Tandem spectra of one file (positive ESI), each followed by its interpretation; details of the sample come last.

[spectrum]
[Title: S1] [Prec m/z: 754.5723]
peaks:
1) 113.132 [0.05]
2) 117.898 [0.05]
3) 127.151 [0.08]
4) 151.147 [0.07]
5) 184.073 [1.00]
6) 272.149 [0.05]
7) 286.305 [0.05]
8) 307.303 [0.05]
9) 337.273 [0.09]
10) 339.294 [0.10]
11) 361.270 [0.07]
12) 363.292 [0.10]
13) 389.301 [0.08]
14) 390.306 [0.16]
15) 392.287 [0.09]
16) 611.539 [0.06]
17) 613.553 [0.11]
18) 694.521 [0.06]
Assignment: Best ion formula, uncertain: C43H81NO7P+. It comes off at 574 s.
Peak formulas, by exact mass: 613.553: C41H73O3+ (C2H8NO4P lost) | 611.539: C41H71O3+ (C2H10NO4P lost) | 337.273: C21H37O3+ | 151.147: C11H19+ | 113.132: C8H17+

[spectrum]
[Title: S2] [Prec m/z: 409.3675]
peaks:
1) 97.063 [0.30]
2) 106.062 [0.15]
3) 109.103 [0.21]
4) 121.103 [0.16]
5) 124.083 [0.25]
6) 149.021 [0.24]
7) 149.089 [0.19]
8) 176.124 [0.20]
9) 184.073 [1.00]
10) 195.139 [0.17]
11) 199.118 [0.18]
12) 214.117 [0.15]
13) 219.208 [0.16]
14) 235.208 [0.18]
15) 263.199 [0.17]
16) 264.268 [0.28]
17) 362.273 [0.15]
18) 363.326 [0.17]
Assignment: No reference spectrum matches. No formula scored well. Mass differences fit C2H6O to 363.326. It comes off at 590 s.

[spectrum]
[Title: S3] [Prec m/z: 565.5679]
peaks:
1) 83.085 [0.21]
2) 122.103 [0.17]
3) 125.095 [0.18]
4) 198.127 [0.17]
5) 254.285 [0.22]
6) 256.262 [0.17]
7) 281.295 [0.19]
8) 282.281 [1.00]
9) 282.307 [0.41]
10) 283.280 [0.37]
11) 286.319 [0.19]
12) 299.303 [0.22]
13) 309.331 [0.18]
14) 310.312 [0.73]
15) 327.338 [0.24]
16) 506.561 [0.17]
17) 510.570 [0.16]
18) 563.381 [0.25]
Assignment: Best ion formula, uncertain: C36H73N2O2+. It comes off at 684 s.

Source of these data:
Mass spectrometer: maXis
Run details: run type: blank
Title: WinCF pH Experiments
